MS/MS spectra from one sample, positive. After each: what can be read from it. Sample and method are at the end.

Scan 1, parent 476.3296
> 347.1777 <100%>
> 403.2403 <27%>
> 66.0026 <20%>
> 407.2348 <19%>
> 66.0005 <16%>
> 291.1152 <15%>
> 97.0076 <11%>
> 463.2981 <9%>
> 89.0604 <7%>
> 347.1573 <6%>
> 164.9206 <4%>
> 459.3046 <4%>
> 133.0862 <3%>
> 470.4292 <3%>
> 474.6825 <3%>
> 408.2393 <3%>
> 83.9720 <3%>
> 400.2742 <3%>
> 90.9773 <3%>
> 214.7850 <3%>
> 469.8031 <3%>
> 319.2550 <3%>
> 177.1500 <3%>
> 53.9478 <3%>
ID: [M+NH4]+ of C28H43O3P; best candidate, uncertain: bis(2,4-ditert-butylphenyl) hydrogen phosphite, CC(C)(C)c1ccc(OP(O)Oc2ccc(C(C)(C)C)cc2C(C)(C)C)c(C(C)(C)C)c1. Likely class: Benzene and substituted derivatives. This scan alone may not settle the call. Retention time: 7.3 min. Energy setting: 27.5.
Assigned peaks: m/z 291.1152 C16H20O3P+ (loss of C12H27N) | m/z 347.1777 C20H28O3P+ (loss of C8H19N) | m/z 403.2403 C24H36O3P+ (loss of C4H11N)
Candidates for C28H43O3P [M+NH4]+, with the chance of each: bis(2,4-ditert-butylphenyl) hydrogen phosphite, CC(C)(C)c1ccc(OP(O)Oc2ccc(C(C)(C)C)cc2C(C)(C)C)c(C(C)(C)C)c1 (0.52) | not listed (0.48)

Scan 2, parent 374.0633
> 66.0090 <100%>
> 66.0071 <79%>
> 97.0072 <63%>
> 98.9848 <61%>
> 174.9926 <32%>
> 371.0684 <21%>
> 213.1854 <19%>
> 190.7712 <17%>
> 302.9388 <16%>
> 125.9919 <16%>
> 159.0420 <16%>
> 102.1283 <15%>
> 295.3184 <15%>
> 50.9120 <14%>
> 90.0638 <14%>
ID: Likely inorganic or metal-containing ion. This scan alone may not settle the call. Retention time: 7.3 min. Energy setting: 27.5.

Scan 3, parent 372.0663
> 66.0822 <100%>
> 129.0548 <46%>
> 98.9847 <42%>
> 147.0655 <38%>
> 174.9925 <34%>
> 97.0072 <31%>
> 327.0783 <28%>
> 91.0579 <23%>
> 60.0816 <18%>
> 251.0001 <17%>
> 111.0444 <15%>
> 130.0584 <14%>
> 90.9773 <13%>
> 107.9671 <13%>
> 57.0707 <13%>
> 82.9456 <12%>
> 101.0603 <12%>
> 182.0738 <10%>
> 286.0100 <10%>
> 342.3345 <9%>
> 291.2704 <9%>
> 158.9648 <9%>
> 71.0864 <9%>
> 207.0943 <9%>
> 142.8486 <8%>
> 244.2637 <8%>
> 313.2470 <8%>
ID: Fragments with one fitting formula: 147.0655 C6H11O4+, 129.0548 C6H9O3+, 111.0444 C6H7O2+, 101.0603 C5H9O2+. No confident formula. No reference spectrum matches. The spectrum may be mixed. Retention time: 7.3 min. Energy setting: 27.5.

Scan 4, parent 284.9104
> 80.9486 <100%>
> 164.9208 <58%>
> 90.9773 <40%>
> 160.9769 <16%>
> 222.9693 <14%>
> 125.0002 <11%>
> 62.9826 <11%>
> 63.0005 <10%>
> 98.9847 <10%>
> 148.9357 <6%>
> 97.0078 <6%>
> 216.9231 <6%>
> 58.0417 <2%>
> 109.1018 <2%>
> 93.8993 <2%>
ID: Likely inorganic or metal-containing ion. The spectrum may be mixed. Retention time: 7.3 min. Energy setting: 27.5.

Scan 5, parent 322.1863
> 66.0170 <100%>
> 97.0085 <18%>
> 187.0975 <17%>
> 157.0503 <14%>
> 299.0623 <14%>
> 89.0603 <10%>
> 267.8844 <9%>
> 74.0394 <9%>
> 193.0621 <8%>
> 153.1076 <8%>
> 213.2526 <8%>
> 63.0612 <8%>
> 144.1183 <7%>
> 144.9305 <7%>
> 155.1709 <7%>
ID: Fragments with one fitting formula: 89.0603 C4H9O2+. No confident formula. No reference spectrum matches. Retention time: 7.3 min. Energy setting: 27.5.

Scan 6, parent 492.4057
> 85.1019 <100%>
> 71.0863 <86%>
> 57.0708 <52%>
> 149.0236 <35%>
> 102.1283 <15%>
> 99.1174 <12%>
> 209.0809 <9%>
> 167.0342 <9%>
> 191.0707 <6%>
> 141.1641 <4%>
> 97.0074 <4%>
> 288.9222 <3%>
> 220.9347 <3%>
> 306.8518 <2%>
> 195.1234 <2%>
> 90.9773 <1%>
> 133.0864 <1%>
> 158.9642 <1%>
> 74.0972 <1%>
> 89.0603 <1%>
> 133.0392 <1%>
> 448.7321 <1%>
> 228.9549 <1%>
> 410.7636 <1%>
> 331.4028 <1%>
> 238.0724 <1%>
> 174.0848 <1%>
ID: Ion C30H54NO4+, likely [M+NH4]+ of C30H50O4; structure open. Likely class: Benzene and substituted derivatives. Retention time: 7.3 min. Energy setting: 27.5.
Assigned peaks: m/z 57.0708 C4H9+ | m/z 71.0863 C5H11+ | m/z 85.1019 C6H13+ | m/z 99.1174 C7H15+ | m/z 149.0236 C8H5O3+ | m/z 167.0342 C8H7O4+ | m/z 191.0707 C11H11O3+ | m/z 209.0809 C11H13O4+

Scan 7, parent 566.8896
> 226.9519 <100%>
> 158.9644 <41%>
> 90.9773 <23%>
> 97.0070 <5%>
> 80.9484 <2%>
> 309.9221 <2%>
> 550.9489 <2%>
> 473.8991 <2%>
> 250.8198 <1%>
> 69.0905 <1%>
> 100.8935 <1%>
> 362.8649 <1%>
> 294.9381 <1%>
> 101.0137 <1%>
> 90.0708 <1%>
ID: Likely inorganic or metal-containing ion. Retention time: 7.4 min. Energy setting: 27.5.

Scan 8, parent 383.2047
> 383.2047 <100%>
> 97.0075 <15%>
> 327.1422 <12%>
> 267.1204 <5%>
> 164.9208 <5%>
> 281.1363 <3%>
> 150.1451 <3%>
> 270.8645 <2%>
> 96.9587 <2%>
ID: Ion formula C18H32NaO7+; adduct and structure open. This scan alone may not settle the call. Retention time: 7.4 min. Energy setting: 27.5.

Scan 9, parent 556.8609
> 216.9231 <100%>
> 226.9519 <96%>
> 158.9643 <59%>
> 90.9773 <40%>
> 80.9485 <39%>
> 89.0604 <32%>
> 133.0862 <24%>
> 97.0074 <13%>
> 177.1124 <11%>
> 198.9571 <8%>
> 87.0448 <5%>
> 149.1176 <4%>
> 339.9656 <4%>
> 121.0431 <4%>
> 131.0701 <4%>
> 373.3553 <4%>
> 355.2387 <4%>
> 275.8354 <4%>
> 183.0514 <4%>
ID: Likely inorganic or metal-containing ion. Retention time: 7.4 min. Energy setting: 27.5.

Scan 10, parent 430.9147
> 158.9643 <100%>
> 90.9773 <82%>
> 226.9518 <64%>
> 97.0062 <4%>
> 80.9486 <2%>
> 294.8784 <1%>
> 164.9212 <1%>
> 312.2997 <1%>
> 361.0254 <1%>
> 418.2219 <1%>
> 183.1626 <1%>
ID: Likely salt cluster ion: C6H6O12Na7+. Retention time: 7.4 min. Energy setting: 27.5.

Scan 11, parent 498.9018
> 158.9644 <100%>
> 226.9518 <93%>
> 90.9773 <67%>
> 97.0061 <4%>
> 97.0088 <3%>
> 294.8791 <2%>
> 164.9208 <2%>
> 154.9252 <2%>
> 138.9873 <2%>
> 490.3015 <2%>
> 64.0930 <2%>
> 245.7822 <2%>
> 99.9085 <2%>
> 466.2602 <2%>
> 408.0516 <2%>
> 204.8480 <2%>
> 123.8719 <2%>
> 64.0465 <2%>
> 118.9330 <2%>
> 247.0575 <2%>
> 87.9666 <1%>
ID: Likely salt cluster ion: C7H3O10F6Na6+. Retention time: 7.4 min. Energy setting: 27.5.

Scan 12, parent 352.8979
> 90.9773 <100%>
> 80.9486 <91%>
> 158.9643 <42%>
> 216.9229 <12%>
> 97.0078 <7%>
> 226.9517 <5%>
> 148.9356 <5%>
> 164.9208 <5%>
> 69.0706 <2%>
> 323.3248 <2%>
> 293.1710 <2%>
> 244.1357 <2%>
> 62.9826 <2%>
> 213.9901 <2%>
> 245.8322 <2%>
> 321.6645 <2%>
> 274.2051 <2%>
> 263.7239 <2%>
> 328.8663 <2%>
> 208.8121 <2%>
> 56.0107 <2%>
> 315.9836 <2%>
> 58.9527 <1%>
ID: Likely inorganic or metal-containing ion. Retention time: 7.4 min. Energy setting: 27.5.

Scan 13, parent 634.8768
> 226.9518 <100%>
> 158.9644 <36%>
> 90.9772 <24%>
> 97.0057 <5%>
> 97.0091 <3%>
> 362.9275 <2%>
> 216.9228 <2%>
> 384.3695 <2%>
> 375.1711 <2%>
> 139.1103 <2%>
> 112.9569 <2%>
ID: Likely inorganic or metal-containing ion. Retention time: 7.4 min. Energy setting: 27.5.

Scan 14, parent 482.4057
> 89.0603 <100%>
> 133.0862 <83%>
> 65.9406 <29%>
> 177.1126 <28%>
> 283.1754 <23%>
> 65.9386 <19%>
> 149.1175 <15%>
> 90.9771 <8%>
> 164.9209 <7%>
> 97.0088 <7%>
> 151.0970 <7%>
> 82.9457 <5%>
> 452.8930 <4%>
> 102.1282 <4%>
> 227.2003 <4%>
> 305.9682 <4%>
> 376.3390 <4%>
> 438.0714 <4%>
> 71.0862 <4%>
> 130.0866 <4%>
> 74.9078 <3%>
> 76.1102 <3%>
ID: Ion C25H56NO7+, likely [M+NH4]+ of C25H52O7; structure open. Retention time: 7.4 min. Energy setting: 27.5.
Assigned peaks: m/z 149.1175 C7H17O3+ | m/z 151.0970 C6H15O4+ | m/z 283.1754 C12H27O7+ (loss of C13H29N)
Candidates for C25H52O7 [M+NH4]+, with the chance of each: CCCCCCCCCCCCCOCCOCCOCCOCCOCCOCCO (0.27) | CCCCCCCCCCCC(C)OCCOCCOCCOCCOCCOCCO (in silico) (0.08) | not listed (0.65)

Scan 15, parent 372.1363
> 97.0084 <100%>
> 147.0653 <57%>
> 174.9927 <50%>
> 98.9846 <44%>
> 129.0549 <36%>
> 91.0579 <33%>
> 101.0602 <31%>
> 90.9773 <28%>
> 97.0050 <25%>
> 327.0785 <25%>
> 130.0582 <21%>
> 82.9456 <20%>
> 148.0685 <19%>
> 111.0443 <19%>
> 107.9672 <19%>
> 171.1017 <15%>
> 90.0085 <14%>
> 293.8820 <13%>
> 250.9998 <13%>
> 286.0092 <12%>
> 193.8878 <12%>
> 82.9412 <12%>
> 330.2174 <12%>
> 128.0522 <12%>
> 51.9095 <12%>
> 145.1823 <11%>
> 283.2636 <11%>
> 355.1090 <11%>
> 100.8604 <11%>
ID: Fragments with one fitting formula: 171.1017 C9H15O3+, 147.0653 C6H11O4+, 129.0549 C6H9O3+, 111.0443 C6H7O2+, 101.0602 C5H9O2+. No confident formula. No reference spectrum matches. The spectrum may be mixed. Retention time: 7.4 min. Energy setting: 27.5.

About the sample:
Species: Homo sapiens
Mass spectrometer: Thermo Q Exactive Orbitrap
Material: Adipocyte spheroids
Treatment: adipogenic differentiation cocktail
Method: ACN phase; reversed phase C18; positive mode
Extract: ACN phase
Strain: TERT-hWA
Time: day 0
Dataset: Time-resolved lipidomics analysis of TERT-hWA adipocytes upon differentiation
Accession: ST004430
